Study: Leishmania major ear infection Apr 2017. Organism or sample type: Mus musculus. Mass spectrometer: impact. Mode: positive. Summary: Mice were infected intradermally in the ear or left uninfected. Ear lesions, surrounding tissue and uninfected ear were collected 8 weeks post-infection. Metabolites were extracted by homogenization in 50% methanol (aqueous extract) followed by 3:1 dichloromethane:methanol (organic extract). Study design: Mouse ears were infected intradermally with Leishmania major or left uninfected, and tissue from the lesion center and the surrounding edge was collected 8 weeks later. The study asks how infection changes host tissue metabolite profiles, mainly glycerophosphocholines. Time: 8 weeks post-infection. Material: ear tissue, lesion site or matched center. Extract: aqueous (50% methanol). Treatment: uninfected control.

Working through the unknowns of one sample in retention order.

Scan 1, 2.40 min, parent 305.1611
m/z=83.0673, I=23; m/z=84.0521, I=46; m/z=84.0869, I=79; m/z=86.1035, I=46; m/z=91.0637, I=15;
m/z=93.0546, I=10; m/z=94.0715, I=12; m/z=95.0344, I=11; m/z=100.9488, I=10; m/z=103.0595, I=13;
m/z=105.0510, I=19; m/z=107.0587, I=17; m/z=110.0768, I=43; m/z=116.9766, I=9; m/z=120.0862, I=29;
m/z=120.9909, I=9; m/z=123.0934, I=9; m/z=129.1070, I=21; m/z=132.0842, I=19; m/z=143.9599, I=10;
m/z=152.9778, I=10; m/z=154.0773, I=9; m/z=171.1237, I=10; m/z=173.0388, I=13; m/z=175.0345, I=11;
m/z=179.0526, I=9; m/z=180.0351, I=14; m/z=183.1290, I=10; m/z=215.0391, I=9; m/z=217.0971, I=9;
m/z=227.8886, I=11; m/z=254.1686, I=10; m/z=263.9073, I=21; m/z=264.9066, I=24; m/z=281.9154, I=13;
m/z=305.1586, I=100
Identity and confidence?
No confident match or formula.

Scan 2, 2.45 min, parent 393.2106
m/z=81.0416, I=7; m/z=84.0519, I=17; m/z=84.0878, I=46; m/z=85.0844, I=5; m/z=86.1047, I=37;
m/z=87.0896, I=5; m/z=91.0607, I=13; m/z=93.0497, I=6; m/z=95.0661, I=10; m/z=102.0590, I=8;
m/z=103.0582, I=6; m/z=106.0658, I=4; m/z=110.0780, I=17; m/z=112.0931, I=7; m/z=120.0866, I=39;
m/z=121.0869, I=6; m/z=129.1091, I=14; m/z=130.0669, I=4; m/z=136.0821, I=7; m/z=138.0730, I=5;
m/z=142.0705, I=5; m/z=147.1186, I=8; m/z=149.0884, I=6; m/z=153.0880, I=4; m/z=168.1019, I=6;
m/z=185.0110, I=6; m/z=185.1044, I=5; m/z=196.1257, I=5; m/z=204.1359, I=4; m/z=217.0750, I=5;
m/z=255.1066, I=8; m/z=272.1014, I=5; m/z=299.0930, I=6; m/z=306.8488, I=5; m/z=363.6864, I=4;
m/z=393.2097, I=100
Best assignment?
Not annotated.

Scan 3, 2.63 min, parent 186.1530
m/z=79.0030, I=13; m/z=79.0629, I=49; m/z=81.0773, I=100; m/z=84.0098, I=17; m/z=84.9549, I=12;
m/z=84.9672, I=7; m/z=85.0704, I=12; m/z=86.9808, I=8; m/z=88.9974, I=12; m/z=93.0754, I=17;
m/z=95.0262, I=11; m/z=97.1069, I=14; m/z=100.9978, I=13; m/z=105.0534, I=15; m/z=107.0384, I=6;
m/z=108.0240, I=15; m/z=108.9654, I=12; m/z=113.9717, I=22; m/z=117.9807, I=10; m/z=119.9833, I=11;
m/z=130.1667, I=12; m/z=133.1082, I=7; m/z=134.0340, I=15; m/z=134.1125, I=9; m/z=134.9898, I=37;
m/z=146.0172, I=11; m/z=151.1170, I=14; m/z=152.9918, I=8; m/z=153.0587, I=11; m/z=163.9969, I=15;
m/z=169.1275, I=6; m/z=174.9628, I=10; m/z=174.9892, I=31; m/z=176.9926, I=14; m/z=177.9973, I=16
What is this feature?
Precursor loses H2O + NH3 to 151.1170.

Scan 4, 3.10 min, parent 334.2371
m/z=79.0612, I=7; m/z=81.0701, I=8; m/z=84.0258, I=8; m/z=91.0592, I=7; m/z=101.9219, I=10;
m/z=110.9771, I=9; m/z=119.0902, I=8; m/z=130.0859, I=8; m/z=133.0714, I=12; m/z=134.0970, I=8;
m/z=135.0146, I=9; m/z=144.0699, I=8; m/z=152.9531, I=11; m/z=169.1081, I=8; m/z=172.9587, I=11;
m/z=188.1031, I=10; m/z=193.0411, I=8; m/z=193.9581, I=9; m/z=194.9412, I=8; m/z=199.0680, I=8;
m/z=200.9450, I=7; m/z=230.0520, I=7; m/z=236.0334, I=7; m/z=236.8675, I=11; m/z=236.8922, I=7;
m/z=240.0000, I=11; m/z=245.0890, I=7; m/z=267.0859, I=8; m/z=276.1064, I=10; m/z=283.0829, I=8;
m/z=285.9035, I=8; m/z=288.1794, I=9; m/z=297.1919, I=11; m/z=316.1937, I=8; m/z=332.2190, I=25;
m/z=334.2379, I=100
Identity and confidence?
Best ion formula, uncertain: C20H32NO3+. A better scan would help confirm this.

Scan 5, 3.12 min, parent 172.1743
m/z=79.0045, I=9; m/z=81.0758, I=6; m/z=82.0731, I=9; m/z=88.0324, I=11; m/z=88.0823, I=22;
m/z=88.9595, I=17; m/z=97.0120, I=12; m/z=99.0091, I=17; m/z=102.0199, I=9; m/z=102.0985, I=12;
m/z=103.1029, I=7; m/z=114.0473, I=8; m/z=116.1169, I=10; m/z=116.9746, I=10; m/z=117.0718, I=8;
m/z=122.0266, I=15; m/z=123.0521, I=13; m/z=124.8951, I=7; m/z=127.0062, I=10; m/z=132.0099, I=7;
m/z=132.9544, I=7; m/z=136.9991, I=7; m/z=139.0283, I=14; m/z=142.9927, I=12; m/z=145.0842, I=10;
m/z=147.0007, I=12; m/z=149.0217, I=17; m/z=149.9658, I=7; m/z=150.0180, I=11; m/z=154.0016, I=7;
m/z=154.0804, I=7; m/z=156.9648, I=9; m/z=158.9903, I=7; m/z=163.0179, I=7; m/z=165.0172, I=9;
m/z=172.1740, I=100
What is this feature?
Unassigned.

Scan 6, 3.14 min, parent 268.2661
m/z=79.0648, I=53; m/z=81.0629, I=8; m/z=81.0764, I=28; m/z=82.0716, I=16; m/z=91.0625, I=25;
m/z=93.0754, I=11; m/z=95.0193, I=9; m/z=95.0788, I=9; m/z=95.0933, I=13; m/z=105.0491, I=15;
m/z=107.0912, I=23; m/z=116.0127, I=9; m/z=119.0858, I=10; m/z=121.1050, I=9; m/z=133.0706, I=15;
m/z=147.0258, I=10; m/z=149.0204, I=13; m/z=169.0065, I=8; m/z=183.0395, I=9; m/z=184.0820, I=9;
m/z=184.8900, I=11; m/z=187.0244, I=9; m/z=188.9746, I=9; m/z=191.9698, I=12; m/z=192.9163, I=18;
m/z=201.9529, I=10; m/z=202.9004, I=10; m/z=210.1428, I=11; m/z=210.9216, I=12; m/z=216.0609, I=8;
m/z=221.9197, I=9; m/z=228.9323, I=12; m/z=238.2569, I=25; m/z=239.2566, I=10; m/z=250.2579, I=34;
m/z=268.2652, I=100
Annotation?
Precursor loses H2O to 250.2579, CH2O to 238.2569.

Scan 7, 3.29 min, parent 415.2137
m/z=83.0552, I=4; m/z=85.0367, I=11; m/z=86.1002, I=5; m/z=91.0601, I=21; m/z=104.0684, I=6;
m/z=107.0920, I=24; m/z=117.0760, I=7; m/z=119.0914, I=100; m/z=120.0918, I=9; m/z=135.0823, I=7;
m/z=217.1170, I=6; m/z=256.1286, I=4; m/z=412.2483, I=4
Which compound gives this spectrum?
Best ion formula, uncertain: C24H31O6+.

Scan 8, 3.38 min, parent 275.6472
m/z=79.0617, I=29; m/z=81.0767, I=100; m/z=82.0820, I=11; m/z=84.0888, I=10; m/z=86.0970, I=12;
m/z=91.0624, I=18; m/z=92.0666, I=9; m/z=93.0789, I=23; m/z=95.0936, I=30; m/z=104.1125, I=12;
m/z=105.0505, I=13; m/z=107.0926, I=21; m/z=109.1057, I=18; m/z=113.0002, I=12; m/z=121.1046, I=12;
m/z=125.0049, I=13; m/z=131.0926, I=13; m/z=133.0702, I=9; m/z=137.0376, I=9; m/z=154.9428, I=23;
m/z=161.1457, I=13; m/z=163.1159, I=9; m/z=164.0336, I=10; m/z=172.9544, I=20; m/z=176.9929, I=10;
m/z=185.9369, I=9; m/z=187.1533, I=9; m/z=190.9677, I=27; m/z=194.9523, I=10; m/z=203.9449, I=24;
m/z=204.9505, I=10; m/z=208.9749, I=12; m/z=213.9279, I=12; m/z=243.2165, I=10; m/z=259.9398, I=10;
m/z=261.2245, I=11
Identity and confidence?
No annotation.
